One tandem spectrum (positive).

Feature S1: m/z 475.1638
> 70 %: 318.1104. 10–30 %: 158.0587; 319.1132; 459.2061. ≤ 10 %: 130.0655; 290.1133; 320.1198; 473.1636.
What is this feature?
C30H23N2O4+; most likely C30H22N2O4 as [M+H]+. No structure assigned. Retention 11.0 min.
Chance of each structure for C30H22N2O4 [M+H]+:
O=C(OCC(=O)c1c[nH]c2ccccc12)c1c2c(nc3ccccc13)C(=Cc1ccc(O)cc1)CC2 45%
Oc1ccc(COc2cccc3c(OCc4ccc(O)c5ncccc45)cccc23)c2cccnc12 5%
other 50%

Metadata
Source: Bacteria (unidentified marine isolate)
Acquired on: micrOTOF-Q II
Extract: ethyl acetate
Medium: A1 liquid medium
Insecticidal activity class: C
Method: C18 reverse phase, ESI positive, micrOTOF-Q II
Material: bacterial culture extract
Project: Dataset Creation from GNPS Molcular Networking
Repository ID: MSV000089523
